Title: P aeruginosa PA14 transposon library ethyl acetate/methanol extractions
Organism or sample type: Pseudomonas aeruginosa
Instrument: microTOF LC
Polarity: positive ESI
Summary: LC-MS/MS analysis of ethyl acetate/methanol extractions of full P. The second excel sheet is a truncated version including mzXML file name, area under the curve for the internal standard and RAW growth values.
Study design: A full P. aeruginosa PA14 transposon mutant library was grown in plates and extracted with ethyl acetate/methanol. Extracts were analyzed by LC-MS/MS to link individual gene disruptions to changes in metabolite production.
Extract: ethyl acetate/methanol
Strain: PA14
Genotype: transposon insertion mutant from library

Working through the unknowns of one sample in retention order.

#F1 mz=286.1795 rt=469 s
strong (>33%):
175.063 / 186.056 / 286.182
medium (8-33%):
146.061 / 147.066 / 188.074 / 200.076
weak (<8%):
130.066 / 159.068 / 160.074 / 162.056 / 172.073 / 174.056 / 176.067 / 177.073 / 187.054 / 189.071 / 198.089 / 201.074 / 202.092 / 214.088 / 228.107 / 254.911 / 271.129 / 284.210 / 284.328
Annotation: Likely calcium adduct ion: CaC15H29NNa+.

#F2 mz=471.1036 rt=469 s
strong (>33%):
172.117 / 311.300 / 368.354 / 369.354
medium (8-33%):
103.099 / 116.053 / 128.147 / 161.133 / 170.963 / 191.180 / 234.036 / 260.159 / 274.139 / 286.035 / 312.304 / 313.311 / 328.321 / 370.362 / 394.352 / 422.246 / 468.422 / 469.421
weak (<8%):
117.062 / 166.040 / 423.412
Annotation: Tentative composition C26H16N4NaO4+. This ion alone may not settle the call. Much of the strong signal is not assigned to this ion.

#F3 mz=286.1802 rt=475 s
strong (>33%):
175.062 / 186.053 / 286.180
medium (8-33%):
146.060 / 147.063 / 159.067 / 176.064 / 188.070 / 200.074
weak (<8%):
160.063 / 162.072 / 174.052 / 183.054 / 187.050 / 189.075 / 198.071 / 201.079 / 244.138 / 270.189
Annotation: Likely calcium adduct ion: CaC15H29NNa+.

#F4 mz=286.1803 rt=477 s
strong (>33%):
175.061 / 186.055 [C11H8NO2+] / 286.177 [C18H24NO2+ precursor]
medium (8-33%):
146.053 / 147.062 / 159.067 / 174.055 [C10H8NO2+] / 188.076 / 200.067 / 201.086 / 244.895
weak (<8%):
120.039 / 130.073 / 143.075 / 148.074 [C9H10NO+] / 158.064 / 162.056 [C9H8NO2+] / 172.081 / 173.069 / 176.070 [C10H10NO2+] / 187.060 / 198.098 / 214.085 [C13H12NO2+ (C5H12 lost)] / 226.118 / 240.209 / 242.150 / 244.137 / 284.320
Annotation: Ion C18H24NO2+, likely [M+H]+ of C18H23NO2; structure open.
Possible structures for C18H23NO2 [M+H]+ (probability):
- 1-hydroxy-2-(non-1-en-1-yl)quinolin-4-one, CCCCCCCC=Cc1cc(=O)c2ccccc2n1O: 0.21
- 1-hydroxy-2-[(E)-non-2-enyl]quinolin-4-one, CCCCCCC=CCc1cc(=O)c2ccccc2n1O: 0.04
- other: 0.75

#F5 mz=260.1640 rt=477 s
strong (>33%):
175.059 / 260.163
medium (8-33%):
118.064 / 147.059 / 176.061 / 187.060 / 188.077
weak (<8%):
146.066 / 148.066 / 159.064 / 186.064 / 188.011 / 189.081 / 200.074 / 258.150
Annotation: Tentative composition C16H22NO2+. A better scan would help confirm this.

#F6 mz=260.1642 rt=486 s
strong (>33%):
175.063 / 260.164 [C16H22NO2+ precursor]
medium (8-33%):
146.060 [C9H8NO+] / 159.068 / 176.067 / 188.070 [C11H10NO2+ (C5H12 lost)] / 258.148
weak (<8%):
105.030 / 130.066 [C9H8N+] / 131.064 / 132.088 / 133.056 / 147.072 / 162.056 [C9H8NO2+ (C7H14 lost)] / 174.052 / 177.076 / 186.086 / 187.069 / 189.075 / 199.096
Annotation: Ion C16H22NO2+, likely [M+H]+ of C16H21NO2; structure open.
Possible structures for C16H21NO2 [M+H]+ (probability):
- 2-heptyl-3-hydroxy-4(1H)-Quinolone, CCCCCCCc1nc2ccccc2c(O)c1O: 0.24
- other: 0.76

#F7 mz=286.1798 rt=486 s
strong (>33%):
186.056 [C11H8NO2+] / 286.182 [C18H24NO2+ precursor]
medium (8-33%):
147.065 / 175.062 / 187.060 / 188.068 / 201.070 / 202.086 [C12H12NO2+ (C6H12 lost)] / 284.326
weak (<8%):
146.061 [C9H8NO+] / 148.067 / 155.058 / 158.041 / 159.060 / 162.056 [C9H8NO2+] / 170.064 / 172.077 [C11H10NO+] / 174.058 / 183.063 / 198.094 [C13H12NO+ (C5H12O lost)] / 199.096 / 200.065 / 204.100 [C12H14NO2+ (C6H10 lost)] / 216.103 [C13H14NO2+ (C5H10 lost)] / 249.154 / 270.185 / 284.192
Annotation: Ion C18H24NO2+, likely [M+H]+ of C18H23NO2; structure open.
Possible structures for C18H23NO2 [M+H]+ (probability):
- 1-hydroxy-2-(non-1-en-1-yl)quinolin-4-one, CCCCCCCC=Cc1cc(=O)c2ccccc2n1O: 0.31
- CCCCCCCC=Cc1[nH]c2ccccc2c(=O)c1O (in silico): 0.12
- other: 0.57

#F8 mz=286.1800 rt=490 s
strong (>33%):
175.061 / 186.055 [C11H8NO2+] / 286.179 [C18H24NO2+ precursor]
medium (8-33%):
174.053 [C10H8NO2+] / 176.068 / 188.069 [C11H10NO2+ (C7H14 lost)] / 189.071 / 200.067 / 201.070 / 202.083 / 284.195
weak (<8%):
146.049 / 147.071 / 159.062 / 160.074 [C10H10NO+] / 162.056 [C9H8NO2+] / 177.065 / 183.080 [C13H11O+] / 184.073 / 187.056 / 198.089 [C13H12NO+ (C5H12O lost)] / 203.081 / 214.081 / 215.080 / 228.101 [C14H14NO2+ (C4H10 lost)] / 268.166 / 271.822 / 284.331
Annotation: Tentative composition C18H24NO2+. A better scan would help confirm this.
Possible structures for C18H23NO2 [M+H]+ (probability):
- 1-hydroxy-2-(non-1-en-1-yl)quinolin-4-one, CCCCCCCC=Cc1cc(=O)c2ccccc2n1O: 0.06
- CCCCCC=CCc1c(C)c(O)c2ccccc2[n+]1[O-]: 0.04
- other: 0.90

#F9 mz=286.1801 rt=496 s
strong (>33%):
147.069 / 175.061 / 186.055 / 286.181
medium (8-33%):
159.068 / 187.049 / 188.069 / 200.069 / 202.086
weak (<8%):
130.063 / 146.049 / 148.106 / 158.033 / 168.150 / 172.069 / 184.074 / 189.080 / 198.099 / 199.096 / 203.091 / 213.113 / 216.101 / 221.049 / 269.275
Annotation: Likely calcium adduct ion: CaC15H29NNa+.

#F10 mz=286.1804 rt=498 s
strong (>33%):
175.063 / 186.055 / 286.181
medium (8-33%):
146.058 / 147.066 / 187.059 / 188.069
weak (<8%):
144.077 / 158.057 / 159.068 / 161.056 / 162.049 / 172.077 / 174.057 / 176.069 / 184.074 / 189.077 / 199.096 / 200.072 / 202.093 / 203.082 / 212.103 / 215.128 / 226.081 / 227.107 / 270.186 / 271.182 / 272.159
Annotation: Likely calcium adduct ion: CaC15H29NNa+.

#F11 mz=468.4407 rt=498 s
strong (>33%):
311.294 [C20H39O2+] / 368.354 [C23H46NO2+] / 468.436 [C29H58NO3+ precursor]
medium (8-33%):
102.092 [C5H12NO+] / 172.119 / 312.304 / 328.319 [C20H42NO2+] / 369.354 [C27H45+ (C2H13NO3 lost)] / 428.439
weak (<8%):
108.077 / 116.051 / 185.096 / 249.265 / 286.035 / 296.092 / 330.328 / 354.324 / 392.255 / 412.372
Annotation: [M+H]+ of C29H57NO3; probably CCCCCCCCCCCCCCCCCC(=O)OCCN1C(C)(C)CC(O)CC1(C)C or a near isomer.
Possible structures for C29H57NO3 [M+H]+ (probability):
- CCCCCCCCCCCCCCCCCC(=O)OCCN1C(C)(C)CC(O)CC1(C)C: 0.72
- other: 0.28

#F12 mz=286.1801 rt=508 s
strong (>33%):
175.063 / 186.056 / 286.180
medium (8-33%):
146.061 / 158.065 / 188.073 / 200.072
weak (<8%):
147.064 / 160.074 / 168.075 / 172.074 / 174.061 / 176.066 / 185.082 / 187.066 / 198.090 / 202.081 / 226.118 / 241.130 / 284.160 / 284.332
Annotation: Likely calcium adduct ion: CaC15H29NNa+.

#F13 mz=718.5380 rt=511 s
strong (>33%):
577.519 [C37H69O4+]
medium (8-33%):
84.082 [C5H10N+] / 95.083 / 107.084 [C8H11+] / 125.091 / 138.133 / 237.226 / 265.256 / 282.278 [C18H36NO+] / 308.295 [C20H38NO+] / 309.155 / 313.279 / 343.122 / 576.507 [C33H71NO4P+] / 578.518 [C36H68NO4+] / 695.078
weak (<8%):
113.096 [C7H13O+] / 120.977 / 178.172 / 240.244 / 266.249 [C17H32NO+] / 283.278 / 339.284 / 346.792 / 579.369
Annotation: Ion C39H77NO8P+, likely [M+H]+ of C39H76NO8P; structure open.

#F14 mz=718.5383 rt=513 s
strong (>33%):
577.514
medium (8-33%):
97.098 / 239.237 [C16H31O+] / 265.259 / 308.282 / 576.489 / 578.522 [C33H73NO4P+] / 579.523
weak (<8%):
90.974 / 99.080 [C6H11O+] / 121.103 [C9H13+] / 123.117 / 158.971 / 164.004 / 165.162 / 243.928 / 266.254 / 282.271 / 283.289 / 313.282 / 314.300 / 340.281 / 380.898 / 411.843 / 462.314 / 517.484 / 575.494 / 715.524
Annotation: Ion C39H77NO8P+, likely [M+H]+ of C39H76NO8P; structure open.

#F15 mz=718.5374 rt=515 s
strong (>33%):
577.518 [C37H69O4+]
medium (8-33%):
113.130 / 149.123 / 237.218 / 239.238 [C16H31O+] / 247.245 [C18H31+] / 265.254 [C18H33O+] / 282.278 [C18H36NO+] / 313.297 / 398.908 / 575.506 [C37H67O4+] / 576.519 / 578.519 / 579.520
weak (<8%):
83.086 [C6H11+] / 109.099 / 121.096 / 123.117 [C9H15+] / 136.125 / 227.202 [C14H27O2+] / 266.249 [C17H32NO+] / 280.261 [C18H34NO+] / 300.947 / 309.297 / 314.283 [C22H36N+] / 339.295 / 340.293 / 480.318
Annotation: Ion C39H77NO8P+, likely [M+H]+ of C39H76NO8P; structure open.

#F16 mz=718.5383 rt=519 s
strong (>33%):
577.518 [C37H69O4+]
medium (8-33%):
239.240 / 265.248 / 266.249 [C17H32NO+] / 282.274 / 308.296 [C20H38NO+] / 313.269 / 339.298 / 575.494 / 578.522
weak (<8%):
85.067 / 95.082 / 107.084 [C8H11+] / 109.099 / 129.993 / 135.119 [C10H15+] / 138.133 / 149.131 [C11H17+] / 191.171 / 192.186 / 195.184 / 234.075 / 340.294 / 419.277 / 481.311 / 549.474 / 577.095 / 579.533 [C37H71O4+]
Annotation: Ion C39H77NO8P+, likely [M+H]+ of C39H76NO8P; structure open.

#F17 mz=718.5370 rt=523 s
strong (>33%):
577.517 [C37H69O4+] / 578.523
medium (8-33%):
265.249 / 282.278 [C18H36NO+] / 308.292 [C20H38NO+] / 313.262 / 339.286 [C21H39O3+] / 575.496
weak (<8%):
82.072 / 89.051 / 95.084 / 97.102 [C7H13+] / 109.107 / 121.103 / 123.112 / 135.112 / 149.147 / 153.127 / 155.113 / 239.235 [C16H31O+] / 240.250 / 244.148 / 248.249 / 322.096 / 464.842 / 557.919 / 576.503 / 579.537
Annotation: Ion C39H77NO8P+, likely [M+H]+ of C39H76NO8P; structure open.
